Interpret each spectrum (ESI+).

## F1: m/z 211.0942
strong (>30%): 179.0705 211.0953 [C9H16NaO4+ (precursor)] 153.0911 [C9H13O2+ loss of H3NaO2] 123.0442 [C7H7O2+ loss of C2H9NaO2]
medium (5-30%): 99.0441 [C5H7O2+] 151.0758 [C9H11O2+ loss of H5NaO2] 109.1014 [C8H13+] 193.0867 135.1169 109.0648 [C7H9O+] 95.0856 [C7H11+] 123.0807 [C8H11O+ loss of CH5NaO3] 133.1012 107.0856 [C8H11+] 193.1217 93.0700 [C7H9+] 167.0706 105.0700 [C8H9+] 125.0599 [C7H9O2+ loss of C2H7NaO2] 81.0700 [C6H9+] 135.0805 [C9H11O+ loss of H5NaO3] 126.0632 95.0492 [C6H7O+] 97.0649 [C6H9O+] 69.0339 [C4H5O+] 71.0495 [C4H7O+] 151.1126 192.1229 57.0341 [C3H5O+] 165.0916 178.0580 150.1000 133.0650 [C9H9O+ loss of H7NaO3] 150.0638 137.0963 [C9H13O+ loss of H3NaO3] 79.0545 [C6H7+]
Interpretation: C9H16NaO4+; most likely C9H16O4 as [M+Na]+. No structure assigned. This scan alone may not settle the call. (p = 0.78). Eluted at 3.3 min.
Candidates for C9H16O4 [M+Na]+, with the chance of each: Azelaic acid, O=C(O)CCCCCCCC(=O)O, p=0.09; 4,6-dihydroxy-3,5,7-trimethyloxepan-2-one, CC1OC(=O)C(C)C(O)C(C)C1O, p=0.03; other, p=0.88

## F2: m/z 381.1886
strong (>30%): 381.1881 [C18H30NaO7+ (precursor)]
medium (5-30%): 225.1101 [C10H18NaO4+] 123.0439 [C7H7O2+] 228.0423 271.0595 363.1784 [C18H28NaO6+ loss of H2O] 89.0598 [C4H9O2+] 248.1396
weak (<5%): 265.1048 [C12H18NaO5+] 103.0389 [C4H7O3+] 167.0683 [C7H12NaO3+] 239.0901 [C10H16NaO5+] 323.1471 [C15H24NaO6+ loss of C3H6O] 267.1203 [C12H20NaO5+] 179.0684 [C8H12NaO3+] 111.0420 [C4H8NaO2+] 223.0945 [C10H16NaO4+] 133.0861 [C6H13O3+] 245.0683 165.0533 [C7H10NaO3+] 263.0804 265.1375 229.0480 93.0700 [C7H9+] 109.0648 [C7H9O+] 363.1414 239.1246 [C11H20NaO4+] 272.0641 321.1664 [C16H26NaO5+ loss of C2H4O2] 207.0999 [C10H16NaO3+] 147.0439 [C9H7O2+] 123.0806 [C8H11O+] 59.0496 [C3H7O+] 70.0656 259.0601 137.0606 [C8H9O2+]
Interpretation: C18H30NaO7+; most likely C18H30O7 as [M+Na]+. No structure assigned. (p = 0.73). Eluted at 3.3 min.

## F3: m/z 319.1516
strong (>30%): 167.0341 [C8H7O4+] 319.1521 [C16H24NaO5+ (precursor)]
medium (5-30%): 147.0442 [C9H7O2+] 123.0441 [C7H7O2+] 165.0549 [C9H9O3+] 177.0547 [C10H9O3+]
weak (<5%): 151.0393 [C8H7O3+] 168.0373 179.0340 [C9H7O4+] 197.0447 119.0494 149.0597 139.0389 137.0599 165.0188 209.0450 181.0491 183.0293 301.0700 109.0648 148.0476
Interpretation: C16H24NaO5+; most likely C16H24O5 as [M+Na]+. No structure assigned. (p = 0.84). Eluted at 3.3 min.

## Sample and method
Mass spectrometer: Q Exactive
Study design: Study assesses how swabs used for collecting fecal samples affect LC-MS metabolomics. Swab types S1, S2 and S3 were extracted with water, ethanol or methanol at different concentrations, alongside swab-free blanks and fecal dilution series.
Run type: blank
Method: C18 RP-UHPLC Q Exactive positive
Title: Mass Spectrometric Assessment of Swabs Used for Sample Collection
